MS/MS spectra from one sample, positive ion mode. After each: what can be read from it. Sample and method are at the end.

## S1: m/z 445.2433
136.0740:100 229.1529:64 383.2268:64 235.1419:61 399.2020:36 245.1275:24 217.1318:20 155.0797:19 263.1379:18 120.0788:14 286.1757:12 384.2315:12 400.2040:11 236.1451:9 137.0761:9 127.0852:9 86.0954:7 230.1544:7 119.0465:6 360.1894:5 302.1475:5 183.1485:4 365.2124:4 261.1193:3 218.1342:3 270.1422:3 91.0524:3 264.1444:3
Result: Losses from the precursor: C2H6O to 399.2020. Low-mass fragments fit 86.0954 C5H12N+. Retention time: 168 s.

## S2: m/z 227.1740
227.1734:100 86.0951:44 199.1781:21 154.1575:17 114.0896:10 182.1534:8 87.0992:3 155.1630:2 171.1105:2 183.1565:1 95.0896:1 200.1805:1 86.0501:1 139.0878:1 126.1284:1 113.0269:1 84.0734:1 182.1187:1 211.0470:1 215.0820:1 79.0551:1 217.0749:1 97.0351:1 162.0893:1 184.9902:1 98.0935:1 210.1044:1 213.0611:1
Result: Ion C12H23N2O2+, likely [M+H]+ of C12H22N2O2; structure open. Likely class: Carboxylic acids and derivatives. This scan alone may not settle the call. Retention time: 168 s.
Fragment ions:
- 86.0951: C5H12N+
- 154.1575: C10H20N+ loss of C2H3NO2
- 182.1534: C11H20NO+ loss of CH3NO
- 227.1734: C12H23N2O2+ (precursor)
Ranked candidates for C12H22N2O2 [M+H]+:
- Cyclo(L-leucyl-leucyl), CC(C)CC1NC(=O)C(CC(C)C)NC1=O, p=0.24
- Cyclo-(Leu-Ile), CCC(C)C1N=C(O)C(CC(C)C)N=C1O, p=0.06
- cyclo(L-isoleucyl-isoleucyl), CCC(C)C1NC(=O)C(C(C)CC)NC1=O, p=0.05
- 3,3,6,6-tetraethylpiperazine-2,5-dione, CCC1(CC)NC(=O)C(CC)(CC)NC1=O, p=0.04
- none of these, p=0.61

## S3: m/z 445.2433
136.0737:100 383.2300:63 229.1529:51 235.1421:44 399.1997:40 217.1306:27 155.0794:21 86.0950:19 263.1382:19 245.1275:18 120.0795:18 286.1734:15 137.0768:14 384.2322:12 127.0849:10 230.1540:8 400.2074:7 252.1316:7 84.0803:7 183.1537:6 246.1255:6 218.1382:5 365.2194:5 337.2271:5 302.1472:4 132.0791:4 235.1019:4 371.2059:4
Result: Losses from the precursor: C2H6O to 399.1997. Low-mass fragments fit 86.0950 C5H12N+, 84.0803 C5H10N+. Possible markers: 86.0950 (leucine or isoleucine immonium). Retention time: 169 s.

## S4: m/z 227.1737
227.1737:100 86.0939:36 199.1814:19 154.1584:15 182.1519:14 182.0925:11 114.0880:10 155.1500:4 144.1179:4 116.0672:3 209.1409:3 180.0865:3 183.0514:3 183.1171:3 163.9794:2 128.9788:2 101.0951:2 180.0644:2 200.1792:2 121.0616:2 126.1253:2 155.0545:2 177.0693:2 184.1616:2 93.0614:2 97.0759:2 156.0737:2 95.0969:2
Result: Ion formula C12H23N2O2+; adduct and structure open. This scan alone may not settle the call. Retention time: 170 s.

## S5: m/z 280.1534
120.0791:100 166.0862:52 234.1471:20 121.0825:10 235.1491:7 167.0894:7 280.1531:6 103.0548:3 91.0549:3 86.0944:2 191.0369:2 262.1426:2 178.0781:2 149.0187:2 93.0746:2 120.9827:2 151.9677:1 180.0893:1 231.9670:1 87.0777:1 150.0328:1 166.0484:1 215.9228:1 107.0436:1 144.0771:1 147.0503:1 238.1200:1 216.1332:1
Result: Ion formula C15H22NO4+; adduct and structure open. This scan alone may not settle the call. Retention time: 182 s.

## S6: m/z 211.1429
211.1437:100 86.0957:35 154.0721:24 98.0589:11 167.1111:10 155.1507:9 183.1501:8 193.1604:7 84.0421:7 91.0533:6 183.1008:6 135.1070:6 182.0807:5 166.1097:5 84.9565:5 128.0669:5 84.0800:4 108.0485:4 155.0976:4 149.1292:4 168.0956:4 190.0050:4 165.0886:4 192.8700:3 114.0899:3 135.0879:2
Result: Tentatively Cyclo(proline-leucine), CC(C)CC1NC(=O)C2CCCN2C1=O or a related isomer (C11H18N2O2, [M+H]+). Retention time: 183 s.

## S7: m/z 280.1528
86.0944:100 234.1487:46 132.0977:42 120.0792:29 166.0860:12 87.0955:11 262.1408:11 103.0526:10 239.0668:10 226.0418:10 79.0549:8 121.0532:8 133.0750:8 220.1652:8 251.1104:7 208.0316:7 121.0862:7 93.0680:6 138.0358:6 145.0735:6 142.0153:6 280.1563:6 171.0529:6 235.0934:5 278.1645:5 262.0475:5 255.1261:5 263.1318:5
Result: Tentative composition C15H22NO4+. Much of the strong signal is not assigned to this ion. Retention time: 184 s.

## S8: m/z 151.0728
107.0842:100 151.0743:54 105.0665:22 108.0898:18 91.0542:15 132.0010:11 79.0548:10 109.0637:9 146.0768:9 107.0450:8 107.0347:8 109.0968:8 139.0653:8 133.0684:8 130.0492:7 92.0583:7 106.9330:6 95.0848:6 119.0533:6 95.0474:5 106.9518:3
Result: Losses from the precursor: CH2O2 to 105.0665. Low-mass fragments fit 95.0848 C7H11+, 79.0548 C6H7+. Retention time: 185 s.

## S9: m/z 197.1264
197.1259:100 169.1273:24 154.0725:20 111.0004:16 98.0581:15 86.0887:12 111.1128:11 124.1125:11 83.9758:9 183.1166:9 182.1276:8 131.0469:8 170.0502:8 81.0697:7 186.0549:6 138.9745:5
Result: Low-mass fragments fit 81.0697 C6H9+. Retention time: 187 s.

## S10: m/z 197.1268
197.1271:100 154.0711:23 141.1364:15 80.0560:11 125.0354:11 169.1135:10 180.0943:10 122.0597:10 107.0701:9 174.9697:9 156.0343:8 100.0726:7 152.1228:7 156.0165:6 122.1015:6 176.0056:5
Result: Tentative composition C10H17N2O2+. This scan alone may not settle the call. Retention time: 188 s.

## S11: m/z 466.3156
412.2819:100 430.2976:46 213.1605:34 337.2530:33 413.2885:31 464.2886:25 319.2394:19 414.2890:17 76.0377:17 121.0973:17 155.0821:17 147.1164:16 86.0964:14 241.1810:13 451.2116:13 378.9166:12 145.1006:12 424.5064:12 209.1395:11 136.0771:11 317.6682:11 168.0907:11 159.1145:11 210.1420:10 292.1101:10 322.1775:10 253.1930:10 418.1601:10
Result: Ion formula C26H44NO6+; adduct and structure open. Retention time: 191 s.

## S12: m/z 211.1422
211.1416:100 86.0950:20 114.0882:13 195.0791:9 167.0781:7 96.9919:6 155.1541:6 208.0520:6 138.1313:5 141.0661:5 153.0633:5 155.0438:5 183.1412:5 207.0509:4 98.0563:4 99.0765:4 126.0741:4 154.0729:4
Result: Ion formula C11H19N2O2+; adduct and structure open. This scan alone may not settle the call. Retention time: 193 s.

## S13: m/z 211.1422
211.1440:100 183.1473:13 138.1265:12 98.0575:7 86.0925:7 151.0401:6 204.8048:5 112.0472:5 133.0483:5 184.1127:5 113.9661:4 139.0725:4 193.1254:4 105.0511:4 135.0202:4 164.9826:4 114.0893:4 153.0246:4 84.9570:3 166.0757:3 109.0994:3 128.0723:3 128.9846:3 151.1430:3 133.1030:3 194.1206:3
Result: Ion formula C11H19N2O2+; adduct and structure open. This scan alone may not settle the call. Retention time: 194 s.

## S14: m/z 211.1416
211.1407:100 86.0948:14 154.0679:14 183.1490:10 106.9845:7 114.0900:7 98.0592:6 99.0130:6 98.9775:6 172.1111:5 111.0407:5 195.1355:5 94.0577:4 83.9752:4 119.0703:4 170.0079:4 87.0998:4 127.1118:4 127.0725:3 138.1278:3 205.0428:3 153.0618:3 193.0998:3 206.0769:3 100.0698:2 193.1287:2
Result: No confident match or formula. Retention time: 194 s.

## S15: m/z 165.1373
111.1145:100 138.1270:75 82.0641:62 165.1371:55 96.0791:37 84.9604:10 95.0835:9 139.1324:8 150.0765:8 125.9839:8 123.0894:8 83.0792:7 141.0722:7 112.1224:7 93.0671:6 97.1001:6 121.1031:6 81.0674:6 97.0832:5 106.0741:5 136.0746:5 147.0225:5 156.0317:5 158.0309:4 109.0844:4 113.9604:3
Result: Tentative composition C10H17N2+. This scan alone may not settle the call. Retention time: 195 s.

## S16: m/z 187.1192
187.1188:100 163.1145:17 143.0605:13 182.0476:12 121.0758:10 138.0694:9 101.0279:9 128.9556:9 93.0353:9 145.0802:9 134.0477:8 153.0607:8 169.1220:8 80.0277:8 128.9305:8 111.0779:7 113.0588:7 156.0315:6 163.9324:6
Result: Tentative composition C10H16N2Na+. This ion alone may not settle the call. Retention time: 196 s.

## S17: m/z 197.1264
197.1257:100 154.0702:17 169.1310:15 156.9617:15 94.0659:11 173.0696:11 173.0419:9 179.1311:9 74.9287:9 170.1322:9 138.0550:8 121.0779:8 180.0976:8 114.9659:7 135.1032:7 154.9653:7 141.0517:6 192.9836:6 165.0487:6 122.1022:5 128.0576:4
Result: Losses from the precursor: CO to 169.1310. Retention time: 198 s.

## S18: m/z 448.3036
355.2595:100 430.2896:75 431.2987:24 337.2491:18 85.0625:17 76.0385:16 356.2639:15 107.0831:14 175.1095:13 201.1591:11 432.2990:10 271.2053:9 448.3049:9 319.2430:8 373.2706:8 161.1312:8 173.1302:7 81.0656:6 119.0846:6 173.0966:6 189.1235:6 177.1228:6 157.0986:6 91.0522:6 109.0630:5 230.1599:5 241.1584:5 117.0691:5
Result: Ion formula C26H42NO5+; adduct and structure open. This scan alone may not settle the call. Retention time: 200 s.
Fragment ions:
- 76.0385: C2H6NO2+
- 117.0691: C9H9+
- 119.0846: C9H11+
- 161.1312: C12H17+
- 173.0966: C12H13O+
- 241.1584: C17H21O+
- 271.2053: C19H27O+
- 319.2430: C24H31+
- 337.2491: C24H33O+
- 355.2595: C24H35O2+ loss of C2H7NO3
- 373.2706: C24H37O3+ loss of C2H5NO2
- 431.2987: C26H41NO4+•
- 448.3049: C26H42NO5+ (precursor)

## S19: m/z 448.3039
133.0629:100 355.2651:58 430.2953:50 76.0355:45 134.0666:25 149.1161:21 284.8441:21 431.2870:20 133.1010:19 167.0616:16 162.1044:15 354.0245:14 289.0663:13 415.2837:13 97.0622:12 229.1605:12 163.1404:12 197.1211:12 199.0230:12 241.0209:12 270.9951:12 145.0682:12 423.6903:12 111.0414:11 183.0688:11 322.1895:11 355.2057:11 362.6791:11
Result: Ion formula C26H42NO5+; adduct and structure open. This scan alone may not settle the call. Much of the strong signal is not assigned to this ion. Retention time: 202 s.

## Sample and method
Species named by the depositors: Homo sapiens
Instrument: maXis
This injection: method: C18 reverse phase, positive ESI, maXis Impact HD; medium: reinforced clostridial medium; extract: SPE, 100% methanol elution; setting: anaerobic; material: culture supernatant; strain: Propionibacterium acnes HL110PA4
Study: HMP cultures full set
